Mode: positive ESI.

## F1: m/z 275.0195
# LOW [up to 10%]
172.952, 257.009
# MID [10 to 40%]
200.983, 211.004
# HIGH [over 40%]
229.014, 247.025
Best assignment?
Losses from the precursor: CO to 247.025, CH2O2 to 229.014, CH2O2 + H2O to 211.004. Candidate ion formulas, none certain: C8H12NaO7S+ (89% of fragment height). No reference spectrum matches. It comes off at 0.4 min.

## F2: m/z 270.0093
# LOW [up to 10%]
160.021 [C9H6NS+], 204.032 [C10H7ClN3+]
# MID [10 to 40%]
95.049 [C6H7O+]
# HIGH [over 40%]
141.000 [C6H5O2S+ (*S(=O)(=O)c1ccccc1)], 270.009 [C10H9ClN3O2S+ (precursor)]
Annotation?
Likely N-(6-chloropyridazin-3-yl)benzenesulfonamide, O=S(=O)(Nc1ccc(Cl)nn1)c1ccccc1 (C10H8ClN3O2S, [M+H]+). Likely class: Benzene and substituted derivatives. It comes off at 2.9 min.
Chance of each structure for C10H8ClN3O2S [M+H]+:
  N-(6-chloropyridazin-3-yl)benzenesulfonamide, O=S(=O)(Nc1ccc(Cl)nn1)c1ccccc1 (81%)
  not listed (19%)

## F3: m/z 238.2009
# LOW [up to 10%]
103.903
# MID [10 to 40%]
125.071
# HIGH [over 40%]
117.091 [C6H13O2+], 193.144 [C9H21O4+]
Which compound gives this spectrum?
Ion formula probably C11H28NO4+. It comes off at 1.8 min.

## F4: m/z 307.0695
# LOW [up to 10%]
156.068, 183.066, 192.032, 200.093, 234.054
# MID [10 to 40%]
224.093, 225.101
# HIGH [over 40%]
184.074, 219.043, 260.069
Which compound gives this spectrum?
Formula: undetermined. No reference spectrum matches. It comes off at 2.6 min.

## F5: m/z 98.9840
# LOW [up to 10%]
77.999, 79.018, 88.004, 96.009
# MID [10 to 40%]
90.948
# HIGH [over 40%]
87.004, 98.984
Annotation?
Ion formula probably H4O4P+. Possibly formed in the source. It comes off at 1.3 min.

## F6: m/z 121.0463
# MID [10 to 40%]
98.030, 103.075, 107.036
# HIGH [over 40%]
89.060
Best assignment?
Formula: undetermined. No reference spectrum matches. It comes off at 0.5 min.

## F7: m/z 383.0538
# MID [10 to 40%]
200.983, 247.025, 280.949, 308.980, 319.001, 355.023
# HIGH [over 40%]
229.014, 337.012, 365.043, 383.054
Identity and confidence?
Losses from the precursor: H2O to 365.043, C2H4 to 355.023, C2H6O to 337.012. Formula: undetermined. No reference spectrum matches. It comes off at 0.4 min.

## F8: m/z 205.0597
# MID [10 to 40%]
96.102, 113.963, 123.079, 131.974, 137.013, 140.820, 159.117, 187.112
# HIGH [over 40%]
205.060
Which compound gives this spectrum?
Ion formula probably C6H15NaO4P+. Another ion of the same compound would help confirm this. It comes off at 2.6 min.

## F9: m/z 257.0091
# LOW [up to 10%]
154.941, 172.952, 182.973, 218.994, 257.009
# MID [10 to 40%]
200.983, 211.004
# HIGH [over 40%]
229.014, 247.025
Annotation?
Losses from the precursor: CO to 229.014, CH2O2 to 211.004. Formula: undetermined. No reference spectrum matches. It comes off at 0.3 min.

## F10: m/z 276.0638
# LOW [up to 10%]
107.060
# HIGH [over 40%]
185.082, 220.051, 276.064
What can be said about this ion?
Candidate ion formulas, none certain: C12H11ClN5O+ (76% of fragment height). Top candidate: [M+H]+ of C12H10ClN5O. If C12H11ClN5O+: peaks explained: 185.082 C10H9N4+, 107.060 C6H7N2+. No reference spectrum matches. It comes off at 2.2 min.

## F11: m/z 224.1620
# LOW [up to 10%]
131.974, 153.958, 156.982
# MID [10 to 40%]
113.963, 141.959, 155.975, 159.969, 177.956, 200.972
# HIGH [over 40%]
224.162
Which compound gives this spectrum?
The ion is C11H23NNaO2+. Another ion of the same compound would help confirm this. Some main peaks are unassigned, so the spectrum may be mixed. It comes off at 2.8 min.

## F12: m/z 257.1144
# LOW [up to 10%]
81.070 [C6H9+], 84.960, 127.016 [C7H4NaO+], 193.138, 220.906
# MID [10 to 40%]
98.984, 102.091, 123.117 [C9H15+], 155.047 [C9H8NaO+]
# HIGH [over 40%]
103.075 [C5H11O2+]
What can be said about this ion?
Ion formula probably C14H18NaO3+. Another ion of the same compound would help confirm this. It comes off at 2.5 min.

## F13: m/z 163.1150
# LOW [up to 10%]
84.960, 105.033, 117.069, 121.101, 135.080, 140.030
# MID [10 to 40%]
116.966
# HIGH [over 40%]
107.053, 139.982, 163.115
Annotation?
Losses from the precursor: C4H8 to 107.053. Formula: undetermined. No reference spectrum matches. It comes off at 2.9 min.

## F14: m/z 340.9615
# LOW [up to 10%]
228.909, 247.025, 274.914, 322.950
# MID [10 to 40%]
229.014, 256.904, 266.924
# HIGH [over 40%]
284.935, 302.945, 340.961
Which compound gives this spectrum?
Reads as inorganic or metal-containing ion. It comes off at 0.4 min.

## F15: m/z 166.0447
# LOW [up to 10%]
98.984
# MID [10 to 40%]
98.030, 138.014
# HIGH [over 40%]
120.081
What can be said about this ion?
Losses from the precursor: C2H4 to 138.014. Formula: undetermined. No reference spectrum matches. It comes off at 0.5 min.

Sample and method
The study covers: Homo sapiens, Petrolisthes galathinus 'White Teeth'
MS platform: Q Exactive
Run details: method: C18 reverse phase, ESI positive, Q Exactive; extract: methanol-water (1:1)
Data set: phase2 1000 teeth
MassIVE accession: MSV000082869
